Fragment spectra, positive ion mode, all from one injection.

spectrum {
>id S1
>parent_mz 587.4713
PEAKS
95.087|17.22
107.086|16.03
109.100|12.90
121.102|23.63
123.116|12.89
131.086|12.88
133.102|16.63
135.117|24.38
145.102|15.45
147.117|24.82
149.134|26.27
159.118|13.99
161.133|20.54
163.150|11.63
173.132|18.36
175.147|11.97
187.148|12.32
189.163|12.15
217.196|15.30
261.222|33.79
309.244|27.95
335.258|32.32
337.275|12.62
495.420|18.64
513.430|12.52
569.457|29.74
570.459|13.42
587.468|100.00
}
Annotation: Tentative composition C37H63O5+. RT = 14.5 min.
Fragment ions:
  m/z 107.086 C8H11+
  m/z 109.100 C8H13+
  m/z 121.102 C9H13+
  m/z 123.116 C9H15+
  m/z 131.086 C10H11+
  m/z 133.102 C10H13+
  m/z 135.117 C10H15+
  m/z 145.102 C11H13+
  m/z 147.117 C11H15+
  m/z 159.118 C12H15+
  m/z 161.133 C12H17+
  m/z 187.148 C14H19+
  m/z 217.196 C16H25+
  m/z 261.222 C18H29O+
  m/z 309.244 C19H33O3+
  m/z 335.258 C21H35O3+
  m/z 337.275 C21H37O3+
  m/z 495.420 C34H55O2+
  m/z 513.430 C34H57O3+
  m/z 569.457 C37H61O4+
  m/z 587.468 C37H63O5+ precursor

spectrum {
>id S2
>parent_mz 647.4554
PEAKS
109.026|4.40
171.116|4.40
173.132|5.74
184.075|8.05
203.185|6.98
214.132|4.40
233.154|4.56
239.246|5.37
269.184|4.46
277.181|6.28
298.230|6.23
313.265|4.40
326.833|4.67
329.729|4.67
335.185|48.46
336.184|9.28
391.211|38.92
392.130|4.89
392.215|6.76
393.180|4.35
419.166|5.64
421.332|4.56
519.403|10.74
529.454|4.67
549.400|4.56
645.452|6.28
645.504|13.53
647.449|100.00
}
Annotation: Ion C36H64NaO8+, likely [M+Na]+ of C36H64O8; structure open. This scan alone may not settle the call. RT = 13.9 min.
Fragment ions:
  m/z 109.026 C4H6NaO2+
  m/z 233.154 C15H21O2+
  m/z 277.181 C17H25O3+
  m/z 298.230 C21H30O+•
  m/z 391.211 C20H32NaO6+
  m/z 519.403 C30H56NaO5+
  m/z 647.449 C36H64NaO8+ precursor

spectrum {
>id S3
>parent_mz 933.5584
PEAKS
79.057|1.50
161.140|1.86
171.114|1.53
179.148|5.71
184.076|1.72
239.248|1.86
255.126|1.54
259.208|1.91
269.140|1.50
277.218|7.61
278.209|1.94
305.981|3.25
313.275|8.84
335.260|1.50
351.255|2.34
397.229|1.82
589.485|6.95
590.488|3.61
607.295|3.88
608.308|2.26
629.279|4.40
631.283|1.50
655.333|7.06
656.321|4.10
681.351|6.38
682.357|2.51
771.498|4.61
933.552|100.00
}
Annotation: Neutral losses: C6H10O5 to 771.498. Low-mass fragments fit 161.140 C6H17N4O+. RT = 13.1 min

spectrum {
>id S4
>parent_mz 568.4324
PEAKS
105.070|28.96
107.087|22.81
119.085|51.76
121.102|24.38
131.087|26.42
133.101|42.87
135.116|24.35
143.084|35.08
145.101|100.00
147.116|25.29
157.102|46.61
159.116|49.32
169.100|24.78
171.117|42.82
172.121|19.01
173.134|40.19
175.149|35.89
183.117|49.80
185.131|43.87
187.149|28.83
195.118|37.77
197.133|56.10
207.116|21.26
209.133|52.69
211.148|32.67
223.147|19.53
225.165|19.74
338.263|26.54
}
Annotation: Low-mass fragments fit 173.134 C13H17+, 171.117 C13H15+, 157.102 C12H13+, 145.101 C11H13+, 133.101 C10H13+, 131.087 C10H11+, 121.102 C9H13+, 119.085 C9H11+, 105.070 C8H9+. RT = 13.6 min

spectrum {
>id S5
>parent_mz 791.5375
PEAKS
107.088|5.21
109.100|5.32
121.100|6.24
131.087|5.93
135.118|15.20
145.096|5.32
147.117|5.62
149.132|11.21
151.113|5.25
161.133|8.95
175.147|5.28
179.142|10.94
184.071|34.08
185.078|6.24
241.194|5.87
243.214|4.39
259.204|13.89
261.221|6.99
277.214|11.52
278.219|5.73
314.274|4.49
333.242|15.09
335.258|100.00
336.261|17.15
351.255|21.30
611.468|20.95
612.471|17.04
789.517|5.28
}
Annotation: Neutral losses: C6H12O6 to 611.468. Low-mass fragments fit 161.133 C12H17+, 151.113 C10H15O+, 149.132 C11H17+, 147.117 C11H15+, 135.118 C10H15+. RT = 13.1 min

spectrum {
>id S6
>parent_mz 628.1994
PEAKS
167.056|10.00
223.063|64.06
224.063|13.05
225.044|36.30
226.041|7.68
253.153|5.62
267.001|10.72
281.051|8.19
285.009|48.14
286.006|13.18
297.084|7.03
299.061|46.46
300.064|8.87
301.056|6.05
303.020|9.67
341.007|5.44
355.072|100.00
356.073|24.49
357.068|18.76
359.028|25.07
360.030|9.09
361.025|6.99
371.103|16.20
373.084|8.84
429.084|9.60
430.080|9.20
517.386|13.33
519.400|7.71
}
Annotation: Likely siloxane background ion. RT = 13.2 min

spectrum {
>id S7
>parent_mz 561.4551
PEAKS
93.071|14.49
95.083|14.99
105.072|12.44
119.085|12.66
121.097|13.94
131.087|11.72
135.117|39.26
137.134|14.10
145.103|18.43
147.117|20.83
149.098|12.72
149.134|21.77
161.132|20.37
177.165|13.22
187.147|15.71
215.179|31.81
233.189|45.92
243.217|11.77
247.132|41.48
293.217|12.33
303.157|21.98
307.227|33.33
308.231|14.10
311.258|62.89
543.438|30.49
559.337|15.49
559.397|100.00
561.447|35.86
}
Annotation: The ion is C35H61O5+. This scan alone may not settle the call. RT = 14.3 min

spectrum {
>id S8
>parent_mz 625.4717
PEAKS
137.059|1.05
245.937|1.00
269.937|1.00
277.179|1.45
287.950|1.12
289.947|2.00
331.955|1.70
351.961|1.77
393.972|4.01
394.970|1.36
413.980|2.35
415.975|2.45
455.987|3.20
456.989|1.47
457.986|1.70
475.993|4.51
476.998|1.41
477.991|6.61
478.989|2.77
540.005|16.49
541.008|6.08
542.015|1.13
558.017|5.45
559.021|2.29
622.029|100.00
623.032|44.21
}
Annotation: Tentative composition C36H65O8+. Another ion of the same compound would help confirm this. Some main peaks are unassigned, so the spectrum may be mixed. RT = 13.9 min

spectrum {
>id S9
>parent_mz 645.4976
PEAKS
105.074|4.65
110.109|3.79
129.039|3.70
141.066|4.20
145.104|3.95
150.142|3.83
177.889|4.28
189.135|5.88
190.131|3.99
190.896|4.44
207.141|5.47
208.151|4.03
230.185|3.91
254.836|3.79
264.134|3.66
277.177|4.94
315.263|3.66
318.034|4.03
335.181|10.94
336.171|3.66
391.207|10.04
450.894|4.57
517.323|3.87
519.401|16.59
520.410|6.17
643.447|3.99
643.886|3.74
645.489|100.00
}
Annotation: Low-mass fragments fit 141.066 C6H9N2O2+. RT = 14.0 min

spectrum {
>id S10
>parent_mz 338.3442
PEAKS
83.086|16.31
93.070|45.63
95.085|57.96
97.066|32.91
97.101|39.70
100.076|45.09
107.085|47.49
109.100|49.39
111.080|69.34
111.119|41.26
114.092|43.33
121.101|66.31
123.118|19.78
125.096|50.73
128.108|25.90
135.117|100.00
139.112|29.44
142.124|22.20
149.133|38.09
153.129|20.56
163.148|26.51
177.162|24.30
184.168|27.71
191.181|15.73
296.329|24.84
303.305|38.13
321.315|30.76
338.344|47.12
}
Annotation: A weak lead: FA 22:1 amide, C22H43NO, [M+H]+. RT = 13.7 min.
Fragment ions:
  m/z 83.086 C6H11+
  m/z 93.070 C7H9+
  m/z 97.066 C6H9O+
  m/z 97.101 C7H13+
  m/z 100.076 C5H10NO+
  m/z 107.085 C8H11+
  m/z 109.100 C8H13+
  m/z 111.080 C7H11O+
  m/z 114.092 C6H12NO+
  m/z 121.101 C9H13+
  m/z 125.096 C8H13O+
  m/z 128.108 C7H14NO+
  m/z 135.117 C10H15+
  m/z 139.112 C9H15O+
  m/z 142.124 C8H16NO+
  m/z 149.133 C11H17+
  m/z 153.129 C10H17O+
  m/z 163.148 C12H19+
  m/z 303.305 C22H39+
  m/z 321.315 C22H41O+
  m/z 338.344 C22H44NO+ precursor

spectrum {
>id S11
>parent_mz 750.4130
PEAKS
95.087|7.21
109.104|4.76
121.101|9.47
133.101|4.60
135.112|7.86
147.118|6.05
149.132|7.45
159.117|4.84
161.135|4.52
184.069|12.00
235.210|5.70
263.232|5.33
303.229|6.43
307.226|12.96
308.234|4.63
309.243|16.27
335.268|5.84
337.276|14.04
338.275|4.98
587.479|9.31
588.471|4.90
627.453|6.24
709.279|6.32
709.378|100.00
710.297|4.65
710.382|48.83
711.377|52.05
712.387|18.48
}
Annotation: Low-mass fragments fit 149.132 C11H17+, 121.101 C9H13+. RT = 14.6 min

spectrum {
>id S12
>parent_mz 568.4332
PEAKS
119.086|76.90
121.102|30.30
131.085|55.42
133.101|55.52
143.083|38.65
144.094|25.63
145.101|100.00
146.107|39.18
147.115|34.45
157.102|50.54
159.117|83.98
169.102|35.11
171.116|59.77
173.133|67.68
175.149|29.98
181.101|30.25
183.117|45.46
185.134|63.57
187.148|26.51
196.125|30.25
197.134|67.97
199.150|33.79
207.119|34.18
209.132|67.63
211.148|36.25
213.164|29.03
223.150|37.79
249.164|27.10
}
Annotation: Low-mass fragments fit 173.133 C13H17+, 169.102 C13H13+, 159.117 C12H15+, 157.102 C12H13+, 145.101 C11H13+, 121.102 C9H13+, 119.086 C9H11+. RT = 14.2 min

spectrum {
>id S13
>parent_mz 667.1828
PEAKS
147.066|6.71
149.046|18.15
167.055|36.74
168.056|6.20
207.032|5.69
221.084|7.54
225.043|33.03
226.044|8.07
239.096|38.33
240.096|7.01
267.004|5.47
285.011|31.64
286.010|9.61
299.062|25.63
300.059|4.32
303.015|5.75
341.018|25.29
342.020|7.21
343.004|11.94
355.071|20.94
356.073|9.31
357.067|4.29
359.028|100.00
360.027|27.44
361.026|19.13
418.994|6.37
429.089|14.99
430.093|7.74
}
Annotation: Likely siloxane background ion. RT = 14.4 min

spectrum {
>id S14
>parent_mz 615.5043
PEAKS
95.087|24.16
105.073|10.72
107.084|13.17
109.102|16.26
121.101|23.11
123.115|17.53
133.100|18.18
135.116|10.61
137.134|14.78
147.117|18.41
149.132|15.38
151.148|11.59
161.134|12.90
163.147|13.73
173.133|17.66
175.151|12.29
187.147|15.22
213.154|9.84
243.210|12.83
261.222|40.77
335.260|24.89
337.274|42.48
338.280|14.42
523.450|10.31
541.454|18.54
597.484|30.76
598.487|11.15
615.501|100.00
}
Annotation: The ion is C39H67O5+. This scan alone may not settle the call. RT = 14.1 min

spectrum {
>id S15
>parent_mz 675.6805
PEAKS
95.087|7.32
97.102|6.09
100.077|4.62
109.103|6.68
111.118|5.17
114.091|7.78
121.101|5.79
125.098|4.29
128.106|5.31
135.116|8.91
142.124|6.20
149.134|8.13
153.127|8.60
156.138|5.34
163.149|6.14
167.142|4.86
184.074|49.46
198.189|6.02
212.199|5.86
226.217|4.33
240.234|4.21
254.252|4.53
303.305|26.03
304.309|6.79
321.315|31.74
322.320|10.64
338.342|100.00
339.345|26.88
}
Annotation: The ion at 338.342 would be the monomer if this is a proton-bound dimer. Low-mass fragments fit 163.149 C12H19+, 142.124 C8H16NO+. RT = 13.7 min

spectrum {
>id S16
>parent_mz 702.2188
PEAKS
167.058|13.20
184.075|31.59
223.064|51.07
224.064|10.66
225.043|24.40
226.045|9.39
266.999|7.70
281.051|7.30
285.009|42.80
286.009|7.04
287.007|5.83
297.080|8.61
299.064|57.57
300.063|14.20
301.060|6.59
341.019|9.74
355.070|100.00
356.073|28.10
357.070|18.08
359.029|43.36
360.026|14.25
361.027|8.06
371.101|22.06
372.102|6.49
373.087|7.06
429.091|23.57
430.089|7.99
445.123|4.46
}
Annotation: Likely siloxane background ion. RT = 14.4 min

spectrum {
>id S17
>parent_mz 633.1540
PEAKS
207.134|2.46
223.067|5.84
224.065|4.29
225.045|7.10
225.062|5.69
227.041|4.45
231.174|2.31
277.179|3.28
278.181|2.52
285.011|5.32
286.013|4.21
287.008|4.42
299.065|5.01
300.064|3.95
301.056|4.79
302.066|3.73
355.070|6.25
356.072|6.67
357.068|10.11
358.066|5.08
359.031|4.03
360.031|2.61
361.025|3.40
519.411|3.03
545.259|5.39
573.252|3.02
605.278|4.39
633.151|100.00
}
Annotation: No confident match or formula. RT = 13.2 min

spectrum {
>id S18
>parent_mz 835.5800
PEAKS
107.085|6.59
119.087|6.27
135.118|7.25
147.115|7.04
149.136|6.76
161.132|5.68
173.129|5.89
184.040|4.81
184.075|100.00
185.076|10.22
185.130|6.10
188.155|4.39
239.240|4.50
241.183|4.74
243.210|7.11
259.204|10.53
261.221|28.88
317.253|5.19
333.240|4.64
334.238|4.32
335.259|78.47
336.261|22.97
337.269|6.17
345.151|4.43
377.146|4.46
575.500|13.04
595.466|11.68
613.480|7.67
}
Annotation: Low-mass fragments fit 173.129 C8H17N2O2+, 161.132 C12H17+. RT = 14.7 min

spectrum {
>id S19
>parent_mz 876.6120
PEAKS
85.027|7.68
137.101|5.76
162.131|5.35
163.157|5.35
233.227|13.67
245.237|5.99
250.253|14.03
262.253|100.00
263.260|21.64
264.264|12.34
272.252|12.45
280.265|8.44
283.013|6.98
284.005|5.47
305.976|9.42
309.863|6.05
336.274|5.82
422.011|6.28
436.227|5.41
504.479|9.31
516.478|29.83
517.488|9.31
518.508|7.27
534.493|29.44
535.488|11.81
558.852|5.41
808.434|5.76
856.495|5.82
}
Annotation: A weak lead: Hex2Cer 34:2;O3, C46H85NO14, [M+H]+. This scan alone may not settle the call. RT = 12.9 min.
Fragment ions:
  m/z 233.227 C17H29+
  m/z 250.253 C17H32N+
  m/z 262.253 C18H32N+
  m/z 272.252 C20H32+•
  m/z 280.265 C18H34NO+
  m/z 284.005 C10H6NO9+
  m/z 336.274 C17H38NO5+
  m/z 436.227 C30H30NO2+
  m/z 504.479 C33H62NO2+
  m/z 516.478 C34H62NO2+

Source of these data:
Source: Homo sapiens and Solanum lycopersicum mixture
Mass spectrometer: maXis
Study design: Benchmark dataset of defined mixtures of four extracts (NIST human serum, two human fecal samples, tomato seedling) at different ratios, run in triplicate. Three chromatographic conditions were run on a qTOF to test ordination methods.
Sample metadata: serum percent: 50; material: mixture of human serum (NIST SRM 1950), human fecal extracts and tomato seedling extract; extract: 70/30 methanol/water, SPE Oasis HLB
Dataset: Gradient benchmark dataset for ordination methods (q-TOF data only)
